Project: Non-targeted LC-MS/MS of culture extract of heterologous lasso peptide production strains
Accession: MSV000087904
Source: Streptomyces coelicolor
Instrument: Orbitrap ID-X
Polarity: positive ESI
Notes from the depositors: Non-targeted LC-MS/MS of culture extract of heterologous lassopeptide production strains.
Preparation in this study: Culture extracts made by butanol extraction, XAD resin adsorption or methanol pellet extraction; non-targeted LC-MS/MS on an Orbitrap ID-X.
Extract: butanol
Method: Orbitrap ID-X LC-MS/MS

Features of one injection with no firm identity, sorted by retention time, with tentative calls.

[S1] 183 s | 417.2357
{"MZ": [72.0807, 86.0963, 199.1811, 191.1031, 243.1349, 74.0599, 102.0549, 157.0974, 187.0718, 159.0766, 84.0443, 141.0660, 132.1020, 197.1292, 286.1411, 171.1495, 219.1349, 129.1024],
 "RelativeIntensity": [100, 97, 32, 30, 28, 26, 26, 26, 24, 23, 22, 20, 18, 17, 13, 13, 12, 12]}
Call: Tentative composition C18H33N4O7+.
Annotated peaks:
- 72.0807: C4H10N+
- 74.0599: C3H8NO+
- 84.0443: C4H6NO+
- 86.0963: C5H12N+
- 102.0549: C4H8NO2+
- 129.1024: C6H13N2O+
- 132.1020: C6H14NO2+
- 141.0660: C6H9N2O2+
- 157.0974: C7H13N2O2+
- 159.0766: C6H11N2O3+
- 171.1495: C9H19N2O+
- 187.0718: C7H11N2O4+
- 191.1031: C7H15N2O4+
- 197.1292: C10H17N2O2+
- 199.1811: C11H23N2O+
- 219.1349: C9H19N2O4+
- 243.1349: C11H19N2O4+

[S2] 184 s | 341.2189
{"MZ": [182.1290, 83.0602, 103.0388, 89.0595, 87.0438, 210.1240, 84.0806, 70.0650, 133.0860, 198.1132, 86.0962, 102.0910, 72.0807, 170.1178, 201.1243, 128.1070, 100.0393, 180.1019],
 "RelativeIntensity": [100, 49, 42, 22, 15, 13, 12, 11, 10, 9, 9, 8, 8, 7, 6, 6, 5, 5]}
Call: Tentative composition C16H29N4O4+.
Annotated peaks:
- 70.0650: C4H8N+
- 72.0807: C4H10N+
- 83.0602: C4H7N2+
- 84.0806: C5H10N+
- 86.0962: C5H12N+
- 87.0438: C4H7O2+
- 100.0393: C4H6NO2+
- 102.0910: C5H12NO+
- 103.0388: C4H7O3+
- 128.1070: C7H14NO+
- 170.1178: C9H16NO2+
- 180.1019: C10H14NO2+
- 182.1290: C9H16N3O+
- 198.1132: C10H16NO3+
- 201.1243: C9H17N2O3+
- 210.1240: C10H16N3O2+

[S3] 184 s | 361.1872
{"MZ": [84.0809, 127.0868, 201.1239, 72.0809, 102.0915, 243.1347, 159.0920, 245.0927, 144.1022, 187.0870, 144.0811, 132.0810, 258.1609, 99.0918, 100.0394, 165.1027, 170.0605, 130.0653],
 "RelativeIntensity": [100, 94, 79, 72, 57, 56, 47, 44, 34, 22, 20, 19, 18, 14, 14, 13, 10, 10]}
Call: Ion C18H25N4O4+, likely [M+H]+ of C18H24N4O4; structure open.
Chance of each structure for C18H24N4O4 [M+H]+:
- CC(C)C(N)C(=O)NC(Cc1c[nH]c2ccccc12)C(=O)NCC(=O)O: 17%
- CC(C)C(NC(=O)C(N)Cc1c[nH]c2ccccc12)C(=O)NCC(=O)O: 6%
- none of these: 77%
Annotated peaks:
- 72.0809: C4H10N+
- 84.0809: C5H10N+
- 99.0918: C5H11N2+
- 100.0394: C4H6NO2+
- 102.0915: C5H12NO+
- 127.0868: C6H11N2O+
- 130.0653: C9H8N+
- 132.0810: C9H10N+
- 144.0811: C10H10N+
- 144.1022: C7H14NO2+
- 159.0920: C10H11N2+
- 165.1027: C9H13N2O+
- 170.0605: C11H8NO+
- 187.0870: C11H11N2O+
- 201.1239: C9H17N2O3+
- 243.1347: C11H19N2O4+
- 245.0927: C13H13N2O3+
- 258.1609: C15H20N3O+

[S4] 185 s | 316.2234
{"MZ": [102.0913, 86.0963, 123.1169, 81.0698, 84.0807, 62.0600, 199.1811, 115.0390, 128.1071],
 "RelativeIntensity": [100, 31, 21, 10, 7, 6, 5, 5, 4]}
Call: Tentative composition C15H30N3O4+. This spectrum alone may not be enough to confirm it.
Annotated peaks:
- 62.0600: C2H8NO+
- 81.0698: C6H9+
- 84.0807: C5H10N+
- 86.0963: C5H12N+
- 102.0913: C5H12NO+
- 115.0390: C5H7O3+
- 123.1169: C9H15+
- 128.1071: C7H14NO+
- 199.1811: C11H23N2O+

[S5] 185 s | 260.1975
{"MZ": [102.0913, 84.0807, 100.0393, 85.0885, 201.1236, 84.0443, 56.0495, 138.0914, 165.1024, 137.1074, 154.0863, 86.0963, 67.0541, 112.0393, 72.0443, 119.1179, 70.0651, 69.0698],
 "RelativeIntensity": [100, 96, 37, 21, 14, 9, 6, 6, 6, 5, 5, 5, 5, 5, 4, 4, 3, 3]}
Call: Tentative composition C12H26N3O3+. This spectrum alone may not be enough to confirm it.
Annotated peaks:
- 56.0495: C3H6N+
- 67.0541: C5H7+
- 72.0443: C3H6NO+
- 84.0443: C4H6NO+
- 84.0807: C5H10N+
- 86.0963: C5H12N+
- 100.0393: C4H6NO2+
- 102.0913: C5H12NO+
- 112.0393: C5H6NO2+
- 137.1074: C8H13N2+
- 138.0914: C8H12NO+
- 165.1024: C9H13N2O+ loss of C3H13NO2
- 201.1236: C9H17N2O3+ loss of C3H9N

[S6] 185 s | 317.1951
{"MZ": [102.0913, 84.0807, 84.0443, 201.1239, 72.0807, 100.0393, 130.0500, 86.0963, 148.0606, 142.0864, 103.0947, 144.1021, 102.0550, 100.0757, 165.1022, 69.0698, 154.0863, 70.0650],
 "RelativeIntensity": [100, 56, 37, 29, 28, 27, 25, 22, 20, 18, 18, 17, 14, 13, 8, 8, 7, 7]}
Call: By mass alone: 165.1022 C9H13N2O+, 154.0863 C8H12NO2+, 144.1021 C7H14NO2+, 142.0864 C7H12NO2+, 102.0913 C5H12NO+, 102.0550 C4H8NO2+, 100.0757 C5H10NO+, 100.0393 C4H6NO2+, 86.0963 C5H12N+, 84.0807 C5H10N+, 84.0443 C4H6NO+, 72.0807 C4H10N+, 70.0650 C4H8N+, 69.0698 C5H9+. Commonly read as 86.0963 (leucine or isoleucine immonium), 84.0807 (lysine or pipecolate immonium), 84.0443 (glutamate or glutamine fragment), though other structures fit.

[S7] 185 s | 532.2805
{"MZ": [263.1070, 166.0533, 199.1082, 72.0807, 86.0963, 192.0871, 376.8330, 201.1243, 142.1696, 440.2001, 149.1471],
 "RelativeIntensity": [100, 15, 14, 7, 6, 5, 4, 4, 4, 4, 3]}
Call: Ion C23H42N5O7S+, likely [M+H]+ of C23H41N5O7S; structure open. This scan alone may not settle the call.
Annotated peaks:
- 72.0807: C4H10N+
- 86.0963: C5H12N+
- 166.0533: C5H12NO3S+
- 192.0871: C7H14NO5+
- 199.1082: C9H15N2O3+
- 201.1243: C9H17N2O3+

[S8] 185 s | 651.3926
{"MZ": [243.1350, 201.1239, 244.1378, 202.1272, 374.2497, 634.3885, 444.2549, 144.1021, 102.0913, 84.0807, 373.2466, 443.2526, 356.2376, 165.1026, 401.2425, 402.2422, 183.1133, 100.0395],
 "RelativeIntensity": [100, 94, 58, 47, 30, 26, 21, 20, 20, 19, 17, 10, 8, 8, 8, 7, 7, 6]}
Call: By mass alone: 165.1026 C9H13N2O+, 144.1021 C7H14NO2+, 102.0913 C5H12NO+, 100.0395 C4H6NO2+, 84.0807 C5H10N+. Commonly read as 84.0807 (lysine or pipecolate immonium), though other structures fit.

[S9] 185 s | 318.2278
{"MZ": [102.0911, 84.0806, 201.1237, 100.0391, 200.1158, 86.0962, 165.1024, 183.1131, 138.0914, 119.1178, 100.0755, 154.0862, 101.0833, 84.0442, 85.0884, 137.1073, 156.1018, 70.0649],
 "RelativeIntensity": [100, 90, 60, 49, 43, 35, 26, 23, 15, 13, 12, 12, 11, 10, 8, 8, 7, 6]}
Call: By mass alone: 165.1024 C9H13N2O+, 156.1018 C8H14NO2+, 137.1073 C8H13N2+, 119.1178 C5H15N2O+, 102.0911 C5H12NO+, 100.0755 C5H10NO+, 100.0391 C4H6NO2+, 86.0962 C5H12N+, 84.0806 C5H10N+, 84.0442 C4H6NO+, 70.0649 C4H8N+. Commonly read as 86.0962 (leucine or isoleucine immonium), 84.0806 (lysine or pipecolate immonium), though other structures fit.

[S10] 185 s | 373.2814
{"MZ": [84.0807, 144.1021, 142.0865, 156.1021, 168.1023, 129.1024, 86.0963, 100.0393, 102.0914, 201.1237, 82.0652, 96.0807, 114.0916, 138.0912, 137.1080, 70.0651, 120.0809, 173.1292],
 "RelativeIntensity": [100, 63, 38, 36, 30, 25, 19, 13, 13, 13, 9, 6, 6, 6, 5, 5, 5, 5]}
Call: Tentative composition C18H37N4O4+.
Annotated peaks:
- 70.0651: C4H8N+
- 82.0652: C5H8N+
- 84.0807: C5H10N+
- 86.0963: C5H12N+
- 96.0807: C6H10N+
- 100.0393: C4H6NO2+
- 102.0914: C5H12NO+
- 114.0916: C6H12NO+
- 120.0809: C8H10N+
- 129.1024: C6H13N2O+
- 137.1080: C8H13N2+
- 138.0912: C8H12NO+
- 142.0865: C7H12NO2+
- 144.1021: C7H14NO2+
- 156.1021: C8H14NO2+
- 168.1023: C9H14NO2+
- 173.1292: C8H17N2O2+
- 201.1237: C9H17N2O3+

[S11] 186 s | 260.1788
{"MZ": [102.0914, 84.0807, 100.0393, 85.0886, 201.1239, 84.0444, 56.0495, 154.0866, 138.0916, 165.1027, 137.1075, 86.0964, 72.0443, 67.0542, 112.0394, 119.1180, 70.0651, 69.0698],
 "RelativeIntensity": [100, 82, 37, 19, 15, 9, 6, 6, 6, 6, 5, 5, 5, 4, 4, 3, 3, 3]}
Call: By mass alone: 102.0914 C5H12NO+, 86.0964 C5H12N+, 84.0807 C5H10N+, 84.0444 C4H6NO+, 56.0495 C3H6N+. Commonly read as 84.0807 (lysine or pipecolate immonium), though other structures fit.

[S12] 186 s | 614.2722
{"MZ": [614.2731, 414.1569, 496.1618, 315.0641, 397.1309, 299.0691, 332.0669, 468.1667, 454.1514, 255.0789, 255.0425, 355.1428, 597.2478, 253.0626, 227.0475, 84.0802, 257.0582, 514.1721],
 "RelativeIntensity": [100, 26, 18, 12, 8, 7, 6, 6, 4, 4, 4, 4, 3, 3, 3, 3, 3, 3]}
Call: By mass alone: 84.0802 C5H10N+.

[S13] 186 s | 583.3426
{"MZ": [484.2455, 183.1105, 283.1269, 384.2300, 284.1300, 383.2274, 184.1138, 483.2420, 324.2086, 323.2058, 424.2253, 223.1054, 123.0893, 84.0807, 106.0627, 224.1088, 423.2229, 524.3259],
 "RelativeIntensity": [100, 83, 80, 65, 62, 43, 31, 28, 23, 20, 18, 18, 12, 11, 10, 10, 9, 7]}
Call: Ion C25H48N6NaO8+, likely [M+Na]+ of C25H48N6O8; structure open. Class: Fatty Acyls.
Chance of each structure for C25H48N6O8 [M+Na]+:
- deferoxamine, CC(=O)N(O)CCCCCNC(=O)CCC(=O)N(O)CCCCCNC(=O)CCC(=O)N(O)CCCCCN: 30%
- CCCC(CNC(=O)CCC(=O)N(O)CCCCCN)N(O)C(=O)CCC(=O)NCCCCCN(O)C(C)=O: 10%
- CCC(=O)N(C(=O)N(O)CCCCCN)C(CC)CCN(O)C(=O)CCC(=O)NCCCCCN(O)C(C)=O: 6%
- CC(=O)N(O)CCCCCNC(=O)CCC(=O)N(O)CCCCCN(CCCCCN)C(=O)CCC(=O)NO: 5%
- NCCCCCN(O)C(=O)CCC(=O)NCCCCCN(O)C(=O)CCCC(=O)NCCCCCN(O)C=O (in silico): 3%
- none of these: 46%
Annotated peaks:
- 84.0807: C5H10N+
- 106.0627: C5H9NNa+
- 123.0893: C5H12N2Na+
- 183.1105: C7H16N2NaO2+
- 223.1054: C9H16N2NaO3+
- 284.1300: C20H16N2+•
- 383.2274: C16H32N4NaO5+
- 483.2420: C20H36N4NaO8+

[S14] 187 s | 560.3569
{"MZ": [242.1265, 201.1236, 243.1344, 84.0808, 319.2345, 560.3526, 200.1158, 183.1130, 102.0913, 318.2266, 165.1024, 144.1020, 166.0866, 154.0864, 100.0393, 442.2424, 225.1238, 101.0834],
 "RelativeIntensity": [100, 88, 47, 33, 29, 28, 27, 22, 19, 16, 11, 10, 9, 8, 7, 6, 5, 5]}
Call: By mass alone: 165.1024 C9H13N2O+, 154.0864 C8H12NO2+, 144.1020 C7H14NO2+, 102.0913 C5H12NO+, 100.0393 C4H6NO2+, 84.0808 C5H10N+. Commonly read as 84.0808 (lysine or pipecolate immonium), though other structures fit.

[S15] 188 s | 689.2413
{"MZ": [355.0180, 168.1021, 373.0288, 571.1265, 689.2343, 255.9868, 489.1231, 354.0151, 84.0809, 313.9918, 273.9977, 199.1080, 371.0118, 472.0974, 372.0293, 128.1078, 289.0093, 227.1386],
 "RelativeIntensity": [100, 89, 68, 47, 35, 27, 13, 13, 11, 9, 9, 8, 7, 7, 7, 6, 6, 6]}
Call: By mass alone: 84.0809 C5H10N+.

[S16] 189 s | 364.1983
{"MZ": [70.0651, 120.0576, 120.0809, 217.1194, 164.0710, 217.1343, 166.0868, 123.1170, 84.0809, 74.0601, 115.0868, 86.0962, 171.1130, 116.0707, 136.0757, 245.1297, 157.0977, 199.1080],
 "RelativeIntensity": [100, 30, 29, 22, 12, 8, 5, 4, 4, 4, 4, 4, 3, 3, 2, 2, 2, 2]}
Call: Tentative composition C17H26N5O4+.
Annotated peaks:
- 70.0651: C4H8N+
- 74.0601: C3H8NO+
- 84.0809: C5H10N+
- 115.0868: C5H11N2O+
- 120.0576: C8H8O+•
- 120.0809: C8H10N+
- 123.1170: C9H15+
- 164.0710: C9H10NO2+
- 166.0868: C9H12NO2+
- 217.1343: C13H17N2O+

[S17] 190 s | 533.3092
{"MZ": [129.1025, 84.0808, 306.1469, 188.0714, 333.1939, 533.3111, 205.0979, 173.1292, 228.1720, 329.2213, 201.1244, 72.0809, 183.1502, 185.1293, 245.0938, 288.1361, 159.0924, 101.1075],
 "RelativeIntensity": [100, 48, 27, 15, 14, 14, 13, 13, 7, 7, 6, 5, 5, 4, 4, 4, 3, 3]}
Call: Tentative composition C26H41N6O6+. This ion alone may not settle the call.
Annotated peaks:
- 72.0809: C4H10N+
- 84.0808: C5H10N+
- 129.1025: C6H13N2O+
- 173.1292: C8H17N2O2+
- 183.1502: C10H19N2O+
- 188.0714: C11H10NO2+
- 201.1244: C9H17N2O3+
- 205.0979: C11H13N2O2+
- 306.1469: C17H22O5+•
- 333.1939: C19H27NO4+•
- 533.3111: C26H41N6O6+ precursor

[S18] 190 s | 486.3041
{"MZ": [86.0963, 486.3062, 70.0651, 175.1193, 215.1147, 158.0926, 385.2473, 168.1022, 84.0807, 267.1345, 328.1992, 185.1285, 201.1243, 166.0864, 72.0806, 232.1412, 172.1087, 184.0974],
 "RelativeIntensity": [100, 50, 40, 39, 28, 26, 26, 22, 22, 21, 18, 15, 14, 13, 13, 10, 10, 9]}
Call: By mass alone: 158.0926 C6H12N3O2+, 86.0963 C5H12N+, 84.0807 C5H10N+, 72.0806 C4H10N+, 70.0651 C4H8N+. Commonly read as 86.0963 (leucine or isoleucine immonium), 84.0807 (lysine or pipecolate immonium), 70.0651 (proline immonium), though other structures fit.

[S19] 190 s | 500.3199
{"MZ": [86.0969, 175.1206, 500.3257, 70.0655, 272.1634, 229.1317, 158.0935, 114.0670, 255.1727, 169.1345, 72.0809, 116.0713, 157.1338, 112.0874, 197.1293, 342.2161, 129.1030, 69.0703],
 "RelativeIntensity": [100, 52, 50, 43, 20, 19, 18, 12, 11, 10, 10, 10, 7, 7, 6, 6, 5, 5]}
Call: By mass alone: 157.1338 C8H17N2O+, 116.0713 C5H10NO2+, 86.0969 C5H12N+, 72.0809 C4H10N+, 70.0655 C4H8N+, 69.0703 C5H9+. Commonly read as 86.0969 (leucine or isoleucine immonium), 70.0655 (proline immonium), though other structures fit.

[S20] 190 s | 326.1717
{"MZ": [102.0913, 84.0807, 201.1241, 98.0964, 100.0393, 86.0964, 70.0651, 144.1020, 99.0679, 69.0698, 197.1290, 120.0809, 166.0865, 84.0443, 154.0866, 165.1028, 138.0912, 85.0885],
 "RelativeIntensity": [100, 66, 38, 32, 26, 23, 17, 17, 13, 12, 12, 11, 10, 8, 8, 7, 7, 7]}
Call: Tentative composition C15H24N3O5+.
Annotated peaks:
- 69.0698: C5H9+
- 70.0651: C4H8N+
- 84.0443: C4H6NO+
- 84.0807: C5H10N+
- 86.0964: C5H12N+
- 98.0964: C6H12N+
- 100.0393: C4H6NO2+
- 102.0913: C5H12NO+
- 120.0809: C8H10N+
- 138.0912: C8H12NO+
- 144.1020: C7H14NO2+
- 154.0866: C8H12NO2+
- 165.1028: C9H13N2O+
- 166.0865: C9H12NO2+
- 197.1290: C10H17N2O2+
- 201.1241: C9H17N2O3+

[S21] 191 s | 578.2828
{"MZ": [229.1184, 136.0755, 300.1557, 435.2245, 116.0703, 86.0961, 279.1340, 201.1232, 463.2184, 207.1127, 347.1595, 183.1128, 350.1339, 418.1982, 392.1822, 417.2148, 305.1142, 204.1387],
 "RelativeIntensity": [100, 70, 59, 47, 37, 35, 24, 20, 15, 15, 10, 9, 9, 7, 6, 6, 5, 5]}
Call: [M+H]+ of C27H39N5O9; a weak lead is CC(C)CC(NC(=O)C(CC(=O)O)NC(=O)C(N)Cc1ccc(O)cc1)C(=O)NC(C)C(=O)N1CCCC1C(=O)O or something close to it.
Annotated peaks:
- 86.0961: C5H12N+
- 116.0703: C5H10NO2+
- 136.0755: C8H10NO+
- 183.1128: C9H15N2O2+
- 201.1232: C9H17N2O3+
- 204.1387: C13H18NO+
- 207.1127: C11H15N2O2+
- 229.1184: C10H17N2O4+
- 279.1340: C14H19N2O4+
- 300.1557: C13H22N3O5+
- 305.1142: C15H17N2O5+
- 347.1595: C18H23N2O5+
- 350.1339: C16H20N3O6+
- 392.1822: C19H26N3O6+
- 418.1982: C21H28N3O6+
- 435.2245: C21H31N4O6+
- 463.2184: C22H31N4O7+

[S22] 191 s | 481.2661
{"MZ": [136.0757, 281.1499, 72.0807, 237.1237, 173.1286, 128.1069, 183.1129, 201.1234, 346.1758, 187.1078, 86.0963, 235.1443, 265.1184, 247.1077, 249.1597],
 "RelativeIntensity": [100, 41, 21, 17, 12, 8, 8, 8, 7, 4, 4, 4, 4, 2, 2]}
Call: Tentative composition C23H37N4O7+. This ion alone may not settle the call.
Annotated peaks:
- 72.0807: C4H10N+
- 86.0963: C5H12N+
- 128.1069: C7H14NO+
- 136.0757: C8H10NO+
- 173.1286: C8H17N2O2+
- 183.1129: C9H15N2O2+
- 187.1078: C8H15N2O3+
- 201.1234: C9H17N2O3+
- 237.1237: C12H17N2O3+
- 281.1499: C14H21N2O4+
- 346.1758: C18H24N3O4+

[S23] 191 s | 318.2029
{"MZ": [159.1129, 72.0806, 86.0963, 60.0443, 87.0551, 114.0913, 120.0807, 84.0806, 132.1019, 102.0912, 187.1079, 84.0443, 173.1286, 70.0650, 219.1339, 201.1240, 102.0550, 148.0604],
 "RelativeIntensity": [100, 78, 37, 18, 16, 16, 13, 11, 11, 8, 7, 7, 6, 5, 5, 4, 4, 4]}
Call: [M+H]+ of C14H27N3O5; a weak lead is Ser-Val-Leu, CC(C)CC(NC(=O)C(NC(=O)C(N)CO)C(C)C)C(=O)O or something close to it. Class: Carboxylic acids and derivatives.
Chance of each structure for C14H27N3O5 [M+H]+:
- Ser-Val-Ile, CCC(C)C(NC(=O)C(NC(=O)C(N)CO)C(C)C)C(=O)O: 20%
- Ser-Val-Leu, CC(C)CC(NC(=O)C(NC(=O)C(N)CO)C(C)C)C(=O)O: 15%
- Ser-Leu-Val, CC(C)CC(NC(=O)C(N)CO)C(=O)NC(C(=O)O)C(C)C: 7%
- none of these: 58%
Annotated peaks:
- 60.0443: C2H6NO+
- 70.0650: C4H8N+
- 72.0806: C4H10N+
- 84.0443: C4H6NO+
- 84.0806: C5H10N+
- 86.0963: C5H12N+
- 87.0551: C3H7N2O+
- 102.0550: C4H8NO2+
- 102.0912: C5H12NO+
- 114.0913: C6H12NO+
- 120.0807: C8H10N+
- 132.1019: C6H14NO2+
- 148.0604: C5H10NO4+
- 159.1129: C7H15N2O2+
- 173.1286: C8H17N2O2+
- 187.1079: C8H15N2O3+
- 201.1240: C9H17N2O3+
- 219.1339: C9H19N2O4+ loss of C5H9NO

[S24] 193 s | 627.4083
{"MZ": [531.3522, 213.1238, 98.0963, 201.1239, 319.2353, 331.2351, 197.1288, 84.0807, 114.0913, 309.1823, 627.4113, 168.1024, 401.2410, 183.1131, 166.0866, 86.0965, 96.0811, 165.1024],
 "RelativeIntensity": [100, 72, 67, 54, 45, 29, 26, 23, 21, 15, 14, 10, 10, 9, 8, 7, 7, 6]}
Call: Tentative formulas, best first: C30H55N6O8+ 0.14. By mass alone: 168.1024 C9H14NO2+, 165.1024 C9H13N2O+, 114.0913 C6H12NO+, 98.0963 C6H12N+, 96.0811 C6H10N+, 86.0965 C5H12N+, 84.0807 C5H10N+. Commonly read as 84.0807 (lysine or pipecolate immonium), though other structures fit.

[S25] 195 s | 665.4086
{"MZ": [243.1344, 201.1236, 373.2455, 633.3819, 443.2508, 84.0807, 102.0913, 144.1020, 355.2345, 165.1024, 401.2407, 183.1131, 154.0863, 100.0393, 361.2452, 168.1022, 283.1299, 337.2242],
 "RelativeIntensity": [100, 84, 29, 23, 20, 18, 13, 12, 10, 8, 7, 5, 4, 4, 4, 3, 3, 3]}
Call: Precursor loses CH4O to 633.3819. By mass alone: 165.1024 C9H13N2O+, 144.1020 C7H14NO2+, 102.0913 C5H12NO+, 84.0807 C5H10N+. Commonly read as 84.0807 (lysine or pipecolate immonium), though other structures fit.
